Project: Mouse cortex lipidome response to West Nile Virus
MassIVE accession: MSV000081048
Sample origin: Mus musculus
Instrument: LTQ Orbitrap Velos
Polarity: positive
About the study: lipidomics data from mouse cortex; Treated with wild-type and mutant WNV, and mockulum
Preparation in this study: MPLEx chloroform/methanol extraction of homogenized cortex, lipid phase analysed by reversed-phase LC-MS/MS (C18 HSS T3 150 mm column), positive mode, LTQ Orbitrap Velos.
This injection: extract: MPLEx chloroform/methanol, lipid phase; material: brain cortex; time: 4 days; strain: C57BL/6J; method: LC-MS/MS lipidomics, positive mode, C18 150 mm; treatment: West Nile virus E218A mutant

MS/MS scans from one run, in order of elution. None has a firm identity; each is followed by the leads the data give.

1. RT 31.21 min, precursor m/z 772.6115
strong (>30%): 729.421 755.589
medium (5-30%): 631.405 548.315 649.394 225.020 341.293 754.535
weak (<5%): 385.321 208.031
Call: Ion formula probably C40H86NO12+. A better scan would help confirm this. Some main peaks are unassigned, so the spectrum may be mixed.

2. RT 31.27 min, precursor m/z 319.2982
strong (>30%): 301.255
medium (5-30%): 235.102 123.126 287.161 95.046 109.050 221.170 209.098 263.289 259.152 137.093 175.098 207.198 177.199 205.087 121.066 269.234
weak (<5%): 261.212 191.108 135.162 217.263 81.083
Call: The ion is C22H39O+. A better scan would help confirm this. Some main peaks are unassigned, so the spectrum may be mixed.

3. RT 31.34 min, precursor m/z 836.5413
strong (>30%): 651.550
medium (5-30%): 793.469 777.587 818.589 695.527 749.639 618.249 738.567 [C46H76NO6+ loss of H3PO4]
Call: Likely the lipid PS 40:6 (C46H78NO10P, [M+H]+). A better scan would help confirm this. Estimated probability 0.87.

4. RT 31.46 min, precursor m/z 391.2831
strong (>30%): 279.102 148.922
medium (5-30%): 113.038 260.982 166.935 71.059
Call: Ion formula probably C24H39O4+. A better scan would help confirm this. Some main peaks are unassigned, so the spectrum may be mixed.

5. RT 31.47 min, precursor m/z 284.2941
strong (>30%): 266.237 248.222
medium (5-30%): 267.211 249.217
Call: Ion formula probably C18H38NO+. A better scan would help confirm this. Some main peaks are unassigned, so the spectrum may be mixed.

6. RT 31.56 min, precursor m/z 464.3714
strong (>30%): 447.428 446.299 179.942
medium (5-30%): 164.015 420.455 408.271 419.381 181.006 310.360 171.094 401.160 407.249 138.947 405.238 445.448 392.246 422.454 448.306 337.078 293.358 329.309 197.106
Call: Ion formula probably C28H50NO4+. Some main peaks are unassigned, so the spectrum may be mixed.

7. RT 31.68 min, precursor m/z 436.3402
strong (>30%): 149.023 [C8H5O3+]
medium (5-30%): 167.034 [C8H7O4+] 392.240 349.197 391.279 124.145 425.699 415.262 117.922 210.171 107.951
Call: The ion is C26H46NO4+. A better scan would help confirm this. Estimated probability 0.93.
Chance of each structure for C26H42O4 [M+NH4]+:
  Dinonyl phthalate, CCCCCCCCCOC(=O)c1ccccc1C(=O)OCCCCCCCCC: 13%
  2-octadecoxycarbonylbenzoic acid, CCCCCCCCCCCCCCCCCCOC(=O)c1ccccc1C(=O)O: 6%
  bis(2-ethylheptyl) benzene-1,2-dicarboxylate, CCCCCC(CC)COC(=O)c1ccccc1C(=O)OCC(CC)CCCCC: 4%
  Octyl decyl phthalate, CCCCCCCCCCOC(=O)c1ccccc1C(=O)OCCCCCCCC: 4%
  2-(2-methylheptadecan-4-yloxycarbonyl)benzoic acid, CCCCCCCCCCCCCC(CC(C)C)OC(=O)c1ccccc1C(=O)O: 4%
  not listed: 69%

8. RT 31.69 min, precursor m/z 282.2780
strong (>30%): 282.279 [C18H36NO+ (precursor)] 247.241 [C18H31+ loss of H2O + NH3] 265.252 [C18H33O+ loss of NH3]
medium (5-30%): 97.101 [C7H13+] 135.117 [C10H15+] 114.091 [C6H12NO+] 111.117 [C8H15+] 149.132 [C11H17+] 95.085 [C7H11+] 128.107 [C7H14NO+] 109.101 [C8H13+] 121.101 [C9H13+] 163.148 100.076 [C5H10NO+] 142.122 [C8H16NO+] 123.117 [C9H15+] 125.096 [C8H13O+] 177.163 111.080 [C7H11O+] 139.111 [C9H15O+] 156.138 [C9H18NO+]
weak (<5%): 97.065 [C6H9O+]
Call: A weak lead: FA 18:1 amide, C18H35NO, [M+H]+. Estimated probability 0.50.

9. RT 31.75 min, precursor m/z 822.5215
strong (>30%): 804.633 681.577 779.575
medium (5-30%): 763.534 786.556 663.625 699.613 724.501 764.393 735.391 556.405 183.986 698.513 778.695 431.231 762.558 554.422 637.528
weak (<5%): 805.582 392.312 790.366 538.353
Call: Ion formula probably C45H77NO10P+. A better scan would help confirm this. Some main peaks are unassigned, so the spectrum may be mixed.

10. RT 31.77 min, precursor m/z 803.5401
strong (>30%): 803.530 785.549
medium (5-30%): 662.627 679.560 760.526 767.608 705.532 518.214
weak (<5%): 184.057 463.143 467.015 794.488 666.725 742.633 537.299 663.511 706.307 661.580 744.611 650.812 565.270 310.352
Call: Ion formula probably C48H76NaO8+. A better scan would help confirm this.

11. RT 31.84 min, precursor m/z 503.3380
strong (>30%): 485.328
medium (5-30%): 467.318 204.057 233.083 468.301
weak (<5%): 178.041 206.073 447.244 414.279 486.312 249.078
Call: Losses from the precursor: H2O to 485.328, 2 H2O to 467.318. Candidate ion formulas, none certain: C30H48ClN2O2+, score 0.44. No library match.

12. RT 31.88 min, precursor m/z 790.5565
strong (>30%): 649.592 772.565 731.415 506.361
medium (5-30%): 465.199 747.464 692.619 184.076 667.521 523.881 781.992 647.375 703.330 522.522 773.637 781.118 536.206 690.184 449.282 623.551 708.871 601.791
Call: Ion formula probably C42H81NO10P+.

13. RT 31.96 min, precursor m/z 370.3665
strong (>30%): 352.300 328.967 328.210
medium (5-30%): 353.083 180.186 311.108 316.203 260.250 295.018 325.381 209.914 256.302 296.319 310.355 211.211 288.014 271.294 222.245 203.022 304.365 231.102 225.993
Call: Ion formula probably C23H48NO2+. A better scan would help confirm this.

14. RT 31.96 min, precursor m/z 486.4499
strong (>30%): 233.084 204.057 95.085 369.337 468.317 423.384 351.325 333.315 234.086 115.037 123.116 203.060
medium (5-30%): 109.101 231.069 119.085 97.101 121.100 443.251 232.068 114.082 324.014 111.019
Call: Ion formula probably C29H60NO4+.

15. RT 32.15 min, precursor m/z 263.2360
strong (>30%): 263.236 [C18H31O+ (precursor)]
medium (5-30%): 245.226 [C18H29+ loss of H2O] 95.085 [C7H11+] 109.101 [C8H13+] 123.117 [C9H15+] 137.132 [C10H17+] 121.101 [C9H13+]
weak (<5%): 133.101 [C10H13+] 149.132 [C11H17+] 163.148 [C12H19+] 135.117 [C10H15+] 161.132 [C12H17+] 165.163 [C12H21+ loss of C6H10O] 175.148 [C13H19+ loss of C5H12O] 147.117 [C11H15+] 151.148 [C11H19+] 189.163 [C14H21+ loss of C4H10O] 107.085 [C8H11+] 119.085 [C9H11+] 93.070 [C7H9+] 99.080 [C6H11O+] 113.096 [C7H13O+]
Call: The ion is C18H31O+. Class: Fatty Acyls. Estimated probability 1.00.

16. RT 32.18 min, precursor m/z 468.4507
strong (>30%): 313.321 [C19H41N2O+]
medium (5-30%): 142.159 [C9H20N+] 172.169 [C10H22NO+] 339.299 [C20H39N2O2+]
Call: Ion formula probably C28H58N3O2+. Class: Carboxylic acids and derivatives. Estimated probability 0.62.

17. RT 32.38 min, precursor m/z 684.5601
strong (>30%): 133.086
medium (5-30%): 177.112 359.028 97.101 [C7H13+] 117.091 [C6H13O2+] 341.017 355.069 221.084 111.117 [C8H15+] 149.045 [C5H9O5+] 429.088
weak (<5%): 225.042 285.009 131.070
Call: Tentatively CCCCCCCCCCCCCCCCCCOCCOCCOCCOCCOCCOCCOCCOCCOCCO or a related isomer (C36H74O10, [M+NH4]+). Class: Organooxygen compounds. Estimated probability 0.61.
Chance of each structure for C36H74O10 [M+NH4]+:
  CCCCCCCCCCCCCCCCCCOCCOCCOCCOCCOCCOCCOCCOCCOCCO: 61%
  not listed: 39%

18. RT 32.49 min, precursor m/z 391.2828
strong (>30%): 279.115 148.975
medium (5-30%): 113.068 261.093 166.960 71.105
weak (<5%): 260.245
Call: Ion formula probably C24H39O4+. A better scan would help confirm this. Some main peaks are unassigned, so the spectrum may be mixed.

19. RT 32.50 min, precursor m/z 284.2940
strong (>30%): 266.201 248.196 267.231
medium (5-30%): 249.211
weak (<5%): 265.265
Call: Ion formula probably C18H38NO+. Some main peaks are unassigned, so the spectrum may be mixed.

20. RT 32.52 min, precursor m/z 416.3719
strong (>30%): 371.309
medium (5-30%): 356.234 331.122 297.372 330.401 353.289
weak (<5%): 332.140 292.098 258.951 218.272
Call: Ion formula probably C24H50NO4+. A better scan would help confirm this. Some main peaks are unassigned, so the spectrum may be mixed.

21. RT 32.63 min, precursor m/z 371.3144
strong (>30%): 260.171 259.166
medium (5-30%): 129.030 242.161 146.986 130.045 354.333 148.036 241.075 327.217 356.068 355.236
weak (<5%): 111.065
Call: The ion is C22H43O4+. A better scan would help confirm this. Some main peaks are unassigned, so the spectrum may be mixed.

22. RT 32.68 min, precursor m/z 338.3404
strong (>30%): 282.279 [C18H36NO+ loss of C4H8] 247.242 265.252 [C18H33O+ loss of C4H11N]
medium (5-30%): 338.341 [C22H44NO+ (precursor)] 97.101 [C7H13+] 135.117 [C10H15+] 149.132 [C11H17+] 111.117 [C8H15+] 114.091 [C6H12NO+] 95.086 [C7H11+] 121.101 [C9H13+] 128.107 [C7H14NO+] 109.101 [C8H13+] 163.148 [C12H19+] 100.076 [C5H10NO+] 142.122 [C8H16NO+] 111.080 [C7H11O+] 125.096 [C8H13O+] 123.117 [C9H15+] 156.138 [C9H18NO+] 139.112 [C9H15O+] 177.163 [C13H21+]
Call: C22H44NO+; most likely C22H43NO as [M+H]+. No structure assigned. Estimated probability 0.95.
Chance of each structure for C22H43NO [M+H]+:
  N-tert-butyloctadec-9-enamide, CCCCCCCCC=CCCCCCCCC(=O)NC(C)(C)C: 12%
  not listed: 88%
